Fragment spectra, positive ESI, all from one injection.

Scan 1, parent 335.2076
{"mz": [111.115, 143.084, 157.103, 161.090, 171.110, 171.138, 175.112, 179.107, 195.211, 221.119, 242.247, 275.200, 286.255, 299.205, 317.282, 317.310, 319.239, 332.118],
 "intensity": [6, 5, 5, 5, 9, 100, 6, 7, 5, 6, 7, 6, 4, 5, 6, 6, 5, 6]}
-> By mass alone: 111.115 C8H15+. Formula candidates: C17H27N4O3+ 0.10. Retention 4.9 min.

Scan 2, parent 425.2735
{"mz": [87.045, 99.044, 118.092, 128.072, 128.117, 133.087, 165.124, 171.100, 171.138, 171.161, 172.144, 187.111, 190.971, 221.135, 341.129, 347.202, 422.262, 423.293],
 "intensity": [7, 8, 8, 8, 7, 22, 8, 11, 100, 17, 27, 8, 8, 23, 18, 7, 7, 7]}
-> By mass alone: 128.117 C6H14N3+, 87.045 C4H7O2+. Retention 5.1 min.

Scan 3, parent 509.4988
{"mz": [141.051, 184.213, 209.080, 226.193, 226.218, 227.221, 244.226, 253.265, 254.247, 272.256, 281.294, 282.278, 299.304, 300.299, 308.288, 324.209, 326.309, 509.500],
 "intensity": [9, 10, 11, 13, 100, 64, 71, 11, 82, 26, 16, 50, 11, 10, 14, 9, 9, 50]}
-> Ion formula probably C32H65N2O2+. A better scan would help confirm this. Retention 9.7 min.
Peak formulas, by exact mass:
226.218: C14H28NO+
244.226: C14H30NO2+
253.265: C16H33N2+
254.247: C16H32NO+
272.256: C16H34NO2+
281.294: C18H37N2+
282.278: C18H36NO+
299.304: C18H39N2O+
509.500: precursor

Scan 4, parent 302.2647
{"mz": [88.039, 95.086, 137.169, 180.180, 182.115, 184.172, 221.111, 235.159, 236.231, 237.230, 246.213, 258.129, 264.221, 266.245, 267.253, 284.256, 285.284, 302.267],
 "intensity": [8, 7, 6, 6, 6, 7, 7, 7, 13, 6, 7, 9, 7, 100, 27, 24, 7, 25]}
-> Mass differences fit H2O to 284.256. By mass alone: 95.086 C7H11+, 88.039 C3H6NO2+. Retention 4.7 min.

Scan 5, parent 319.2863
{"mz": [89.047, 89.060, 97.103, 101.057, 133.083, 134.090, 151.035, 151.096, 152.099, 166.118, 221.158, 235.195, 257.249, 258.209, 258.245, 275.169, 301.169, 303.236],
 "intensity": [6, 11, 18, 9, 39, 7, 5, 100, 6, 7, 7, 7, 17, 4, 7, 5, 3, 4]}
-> Likely formula C18H38O4 ([M+H]+, ion C18H39O4+). A better scan would help confirm this. Retention 5.8 min.
Candidates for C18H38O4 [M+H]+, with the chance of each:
Triethylene Glycol Monododecyl Ether, CCCCCCCCCCCCOCCOCCOCCO: 0.31
none of these: 0.69
Peak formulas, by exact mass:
151.096: C6H15O4+ (C12H24 lost)
257.249: C16H33O2+ (C2H6O2 lost)

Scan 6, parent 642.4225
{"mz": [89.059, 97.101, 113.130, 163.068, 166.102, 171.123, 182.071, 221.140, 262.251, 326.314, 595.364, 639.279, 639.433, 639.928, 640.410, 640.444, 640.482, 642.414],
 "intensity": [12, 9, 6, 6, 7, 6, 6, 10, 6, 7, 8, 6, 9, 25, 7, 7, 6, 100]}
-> By mass alone: 97.101 C7H13+, 89.059 C4H9O2+. Commonly read as 89.059 (polyethylene glycol unit), though other structures fit. Retention 8.2 min.

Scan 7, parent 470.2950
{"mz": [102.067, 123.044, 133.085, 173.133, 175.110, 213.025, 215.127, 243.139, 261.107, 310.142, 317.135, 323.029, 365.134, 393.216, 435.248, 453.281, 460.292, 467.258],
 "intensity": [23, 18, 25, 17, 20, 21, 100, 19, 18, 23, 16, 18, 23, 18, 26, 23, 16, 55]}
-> Ion formula probably C21H44NO10+. Another ion of the same compound would help confirm this. Retention 3.8 min.

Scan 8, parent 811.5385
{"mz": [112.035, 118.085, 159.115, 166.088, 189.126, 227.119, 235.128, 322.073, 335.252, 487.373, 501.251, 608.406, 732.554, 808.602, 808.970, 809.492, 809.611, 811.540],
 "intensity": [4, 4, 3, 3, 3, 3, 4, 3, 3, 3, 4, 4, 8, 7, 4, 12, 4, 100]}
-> By mass alone: 118.085 C5H12NO2+. Retention 6.3 min.

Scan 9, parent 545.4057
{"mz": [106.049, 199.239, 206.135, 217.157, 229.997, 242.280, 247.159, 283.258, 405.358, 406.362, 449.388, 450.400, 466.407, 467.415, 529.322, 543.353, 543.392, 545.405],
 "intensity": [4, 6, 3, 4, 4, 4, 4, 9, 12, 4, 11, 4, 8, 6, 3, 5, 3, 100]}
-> Ion formula probably C28H58NaO8+. Another ion of the same compound would help confirm this. Retention 7.4 min.

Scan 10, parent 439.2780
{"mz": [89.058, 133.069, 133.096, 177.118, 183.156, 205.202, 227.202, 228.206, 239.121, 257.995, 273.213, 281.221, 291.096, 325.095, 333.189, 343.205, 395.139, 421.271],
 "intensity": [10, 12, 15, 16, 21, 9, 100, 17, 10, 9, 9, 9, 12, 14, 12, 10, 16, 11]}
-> By mass alone: 133.096 C5H13N2O2+, 89.058 C4H9O2+. Retention 6.3 min.

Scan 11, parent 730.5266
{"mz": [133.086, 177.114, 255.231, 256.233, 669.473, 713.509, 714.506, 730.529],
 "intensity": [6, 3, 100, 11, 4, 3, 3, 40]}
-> Likely CCCCCCCCCCCCCC(=O)OCCOCCOCCOCCOCCOCCOCCOCCOCCOCCOCCO or a close isomer (C36H72O13, [M+NH4]+). Retention 6.9 min.
Candidates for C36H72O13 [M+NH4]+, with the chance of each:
CCCCCCCCCCCCCC(=O)OCCOCCOCCOCCOCCOCCOCCOCCOCCOCCOCCO: 0.72
none of these: 0.28
Peak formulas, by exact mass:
133.086: C6H13O3+
255.231: C16H31O2+
730.529: precursor

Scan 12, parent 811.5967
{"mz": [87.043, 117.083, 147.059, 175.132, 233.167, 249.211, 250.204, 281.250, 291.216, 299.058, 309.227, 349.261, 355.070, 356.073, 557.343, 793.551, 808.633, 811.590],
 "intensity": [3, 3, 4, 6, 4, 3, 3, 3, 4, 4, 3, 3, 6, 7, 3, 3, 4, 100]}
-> By mass alone: 87.043 C4H7O2+. Retention 9.6 min.

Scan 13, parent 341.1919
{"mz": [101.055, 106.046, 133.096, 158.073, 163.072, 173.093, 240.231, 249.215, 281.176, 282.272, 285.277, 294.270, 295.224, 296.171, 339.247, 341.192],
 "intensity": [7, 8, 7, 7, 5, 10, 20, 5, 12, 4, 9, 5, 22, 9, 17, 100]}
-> Mass differences fit CH3NO to 296.171. By mass alone: 133.096 C5H13N2O2+. Retention 5.6 min.

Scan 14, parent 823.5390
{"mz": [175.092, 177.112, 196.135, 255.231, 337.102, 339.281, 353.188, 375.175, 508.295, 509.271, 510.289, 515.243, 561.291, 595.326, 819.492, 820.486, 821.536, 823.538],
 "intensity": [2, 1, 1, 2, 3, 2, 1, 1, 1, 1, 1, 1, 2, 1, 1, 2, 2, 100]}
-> Ion formula probably C40H80NaO15+. Another ion of the same compound would help confirm this. Retention 6.9 min.

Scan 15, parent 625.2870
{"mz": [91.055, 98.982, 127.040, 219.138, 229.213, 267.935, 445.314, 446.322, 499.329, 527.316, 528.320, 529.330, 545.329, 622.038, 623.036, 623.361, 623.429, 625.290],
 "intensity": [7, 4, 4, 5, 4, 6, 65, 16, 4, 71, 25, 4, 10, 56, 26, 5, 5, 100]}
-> Mass differences fit SO3 to 545.329. By mass alone: 91.055 C7H7+. Retention 5.3 min.

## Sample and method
Source: Homo sapiens
Instrument: maXis
Preparation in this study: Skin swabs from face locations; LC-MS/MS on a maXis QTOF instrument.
Sample: material: facial skin swab; time: day 1, 4 hours after first use; treatment: Colgate facial cleanser
Title: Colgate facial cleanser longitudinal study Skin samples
Tags: Facial cleanser, skin, temporal
Repository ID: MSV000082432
